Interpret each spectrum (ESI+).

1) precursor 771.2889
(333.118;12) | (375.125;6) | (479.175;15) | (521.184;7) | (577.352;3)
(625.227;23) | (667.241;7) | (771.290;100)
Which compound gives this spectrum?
Likely formula C30H52O21 ([M+Na]+, ion C30H52NaO21+). Observed at 1.7 min.

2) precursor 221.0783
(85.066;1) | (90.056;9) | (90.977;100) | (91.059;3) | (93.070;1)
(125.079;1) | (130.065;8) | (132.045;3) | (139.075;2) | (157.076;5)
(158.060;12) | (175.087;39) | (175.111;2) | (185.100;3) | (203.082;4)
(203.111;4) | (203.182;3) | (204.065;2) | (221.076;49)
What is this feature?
Fragments with one fitting formula: 130.065 C9H8N+, 90.056 C3H8NO2+. Observed at 1.7 min.

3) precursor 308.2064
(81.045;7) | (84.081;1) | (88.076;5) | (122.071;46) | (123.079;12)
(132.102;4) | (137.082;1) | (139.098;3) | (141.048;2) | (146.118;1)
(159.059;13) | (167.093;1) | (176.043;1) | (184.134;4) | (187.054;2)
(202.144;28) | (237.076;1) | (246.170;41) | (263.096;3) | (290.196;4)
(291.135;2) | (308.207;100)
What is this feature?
Tentative composition C14H30NO6+. Observed at 1.8 min.

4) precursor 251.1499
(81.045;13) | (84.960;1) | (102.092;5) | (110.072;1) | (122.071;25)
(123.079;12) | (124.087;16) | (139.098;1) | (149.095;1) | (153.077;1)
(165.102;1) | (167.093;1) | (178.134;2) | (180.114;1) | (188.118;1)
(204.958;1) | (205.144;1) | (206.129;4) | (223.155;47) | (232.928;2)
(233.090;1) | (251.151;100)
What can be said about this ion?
Likely formula C12H18N4O2 ([M+H]+, ion C12H19N4O2+). Likely class: Diazines. Confidence 0.77. Observed at 1.8 min.
Candidates for C12H18N4O2 [M+H]+, with the chance of each: CC(=CCCO)N(C=O)Cc1cnc(C)nc1N (0.30); CCC(=O)C(C)N(C=O)Cc1cnc(C)nc1N (in silico) (0.06); not listed (0.64)
Fragment ions: 81.045 C4H5N2+ (loss of C8H14N2O2); 102.092 C5H12NO+ (loss of C7H7N3O); 122.071 C6H8N3+ (loss of C6H11NO2); 124.087 C6H10N3+ (loss of C6H9NO2); 178.134 C10H16N3+ (loss of C2H3NO2); 206.129 C11H16N3O+ (loss of CH3NO); 223.155 C11H19N4O+ (loss of CO); 251.151 C12H19N4O2+ (precursor)

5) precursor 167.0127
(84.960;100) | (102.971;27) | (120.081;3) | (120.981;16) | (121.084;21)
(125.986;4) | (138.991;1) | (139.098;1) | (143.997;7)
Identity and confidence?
Reads as inorganic or metal-containing ion. A better scan would help confirm this. Confidence 0.78. Observed at 1.8 min.

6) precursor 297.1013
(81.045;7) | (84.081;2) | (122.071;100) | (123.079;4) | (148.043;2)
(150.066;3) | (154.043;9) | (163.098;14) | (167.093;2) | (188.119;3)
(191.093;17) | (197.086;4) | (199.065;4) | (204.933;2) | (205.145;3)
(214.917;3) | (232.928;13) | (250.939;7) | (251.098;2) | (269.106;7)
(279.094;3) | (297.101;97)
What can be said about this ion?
Candidate ion formulas, none certain: C12H17N4O3S+ (score 0.89, explains 65%). If right, neutral C12H16N4O3S, [M+H]+. Assuming C12H17N4O3S+: fragments: 269.106 C11H17N4O2S+, 191.093 C9H11N4O+, 163.098 C8H11N4+, 154.043 C6H8N3S+, 122.071 C6H8N3+, 81.045 C4H5N2+. Observed at 1.8 min.

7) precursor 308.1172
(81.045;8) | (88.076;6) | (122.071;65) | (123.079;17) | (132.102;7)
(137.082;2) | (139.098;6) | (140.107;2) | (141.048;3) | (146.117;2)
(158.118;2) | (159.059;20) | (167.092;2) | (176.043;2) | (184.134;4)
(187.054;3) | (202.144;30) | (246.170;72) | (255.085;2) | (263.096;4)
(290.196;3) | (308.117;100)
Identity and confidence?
Tentative composition C13H18N5O2S+. A better scan would help confirm this. Confidence 0.88. Observed at 1.8 min.
Fragment ions: 81.045 C4H5N2+; 88.076 C4H10NO+; 122.071 C6H8N3+ (loss of C7H10N2O2S); 132.102 C6H14NO2+ (loss of C7H4N4S); 139.098 C6H11N4+ (loss of C7H7NO2S); 141.048 C6H9N2S+ (loss of C7H9N3O2); 159.059 C6H11N2OS+ (loss of C7H7N3O); 263.096 C12H15N4OS+ (loss of CH3NO); 308.117 C13H18N5O2S+ (precursor)

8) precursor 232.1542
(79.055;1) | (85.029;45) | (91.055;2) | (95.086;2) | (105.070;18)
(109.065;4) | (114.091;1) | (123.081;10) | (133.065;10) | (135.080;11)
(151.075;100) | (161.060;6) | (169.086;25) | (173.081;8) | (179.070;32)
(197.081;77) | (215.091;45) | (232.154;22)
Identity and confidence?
Likely formula C11H18O4 ([M+NH4]+, ion C11H22NO4+). A better scan would help confirm this. Confidence 0.92. Observed at 1.8 min.
Fragment ions: 85.029 C4H5O2+ (loss of C7H17NO2); 105.070 C8H9+ (loss of C3H13NO4); 133.065 C9H9O+ (loss of C2H13NO3); 135.080 C9H11O+ (loss of C2H11NO3); 151.075 C9H11O2+ (loss of C2H11NO2); 169.086 C9H13O3+ (loss of C2H9NO); 173.081 C8H13O4+ (loss of C3H9N); 232.154 C11H22NO4+ (precursor)

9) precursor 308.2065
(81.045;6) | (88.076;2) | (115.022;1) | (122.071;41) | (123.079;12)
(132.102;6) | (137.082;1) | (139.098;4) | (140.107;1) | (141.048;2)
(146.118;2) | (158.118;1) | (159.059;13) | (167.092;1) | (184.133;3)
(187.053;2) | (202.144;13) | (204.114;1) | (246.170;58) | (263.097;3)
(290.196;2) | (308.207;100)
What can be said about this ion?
Tentative composition C14H30NO6+. Confidence 0.51. Observed at 1.9 min.
Fragment ions: 88.076 C4H10NO+; 132.102 C6H14NO2+ (loss of C8H16O4); 202.144 C10H20NO3+ (loss of C4H10O3); 246.170 C12H24NO4+ (loss of C2H6O2); 308.207 C14H30NO6+ (precursor)

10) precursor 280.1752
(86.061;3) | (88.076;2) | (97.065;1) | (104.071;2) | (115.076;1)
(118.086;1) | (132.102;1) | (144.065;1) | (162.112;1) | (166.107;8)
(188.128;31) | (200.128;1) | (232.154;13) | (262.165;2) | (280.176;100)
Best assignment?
Likely formula C12H25NO6 ([M+H]+, ion C12H26NO6+). Confidence 0.82. Observed at 1.9 min.
Fragment ions: 86.061 C4H8NO+ (loss of C8H18O5); 88.076 C4H10NO+ (loss of C8H16O5); 104.071 C4H10NO2+ (loss of C8H16O4); 166.107 C6H16NO4+ (loss of C6H10O2); 188.128 C9H18NO3+ (loss of C3H8O3); 232.154 C11H22NO4+ (loss of CH4O2); 262.165 C12H24NO5+ (loss of H2O); 280.176 C12H26NO6+ (precursor)

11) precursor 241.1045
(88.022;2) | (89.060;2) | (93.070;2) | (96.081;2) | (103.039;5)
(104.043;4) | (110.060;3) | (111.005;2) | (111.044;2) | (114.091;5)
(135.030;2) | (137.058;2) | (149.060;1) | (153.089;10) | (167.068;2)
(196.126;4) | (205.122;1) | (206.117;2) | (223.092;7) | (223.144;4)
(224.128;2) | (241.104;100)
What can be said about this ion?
Tentative composition C10H18NaO5+. This spectrum alone may not be enough to confirm it. Observed at 1.9 min.

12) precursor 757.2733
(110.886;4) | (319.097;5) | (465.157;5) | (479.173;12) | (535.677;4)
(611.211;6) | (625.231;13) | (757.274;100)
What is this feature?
Tentative composition C29H50NaO21+. Observed at 1.9 min.

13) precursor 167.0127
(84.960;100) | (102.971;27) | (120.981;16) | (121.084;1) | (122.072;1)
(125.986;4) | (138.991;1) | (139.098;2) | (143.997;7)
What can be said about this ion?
Reads as inorganic or metal-containing ion. Confidence 0.80. Observed at 1.9 min.

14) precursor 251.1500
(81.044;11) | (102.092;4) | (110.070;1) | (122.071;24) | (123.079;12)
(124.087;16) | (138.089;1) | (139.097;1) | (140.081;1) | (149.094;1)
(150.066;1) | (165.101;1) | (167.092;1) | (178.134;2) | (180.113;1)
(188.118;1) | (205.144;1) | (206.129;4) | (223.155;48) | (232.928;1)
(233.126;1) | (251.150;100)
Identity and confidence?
Likely formula C12H18N4O2 ([M+H]+, ion C12H19N4O2+). Likely class: Diazines. Confidence 0.77. Observed at 2.0 min.
Candidates for C12H18N4O2 [M+H]+, with the chance of each: CC(=CCCO)N(C=O)Cc1cnc(C)nc1N (0.30); CCC(=O)C(C)N(C=O)Cc1cnc(C)nc1N (in silico) (0.06); not listed (0.64)
Fragment ions: 81.044 C4H5N2+ (loss of C8H14N2O2); 102.092 C5H12NO+ (loss of C7H7N3O); 122.071 C6H8N3+ (loss of C6H11NO2); 124.087 C6H10N3+ (loss of C6H9NO2); 206.129 C11H16N3O+ (loss of CH3NO); 223.155 C11H19N4O+ (loss of CO); 251.150 C12H19N4O2+ (precursor)

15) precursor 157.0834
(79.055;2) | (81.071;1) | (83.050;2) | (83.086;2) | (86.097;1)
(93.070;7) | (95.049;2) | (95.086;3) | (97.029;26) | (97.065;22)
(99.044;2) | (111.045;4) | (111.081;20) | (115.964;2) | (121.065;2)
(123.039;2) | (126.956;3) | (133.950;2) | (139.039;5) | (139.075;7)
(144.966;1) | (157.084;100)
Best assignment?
Fragments with one fitting formula: 99.044 C5H7O2+, 97.029 C5H5O2+, 83.050 C5H7O+. Observed at 2.0 min.

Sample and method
Source given for the study: environmental samples
Instrument: Q Exactive
Sample metadata: method: positive mode
Study: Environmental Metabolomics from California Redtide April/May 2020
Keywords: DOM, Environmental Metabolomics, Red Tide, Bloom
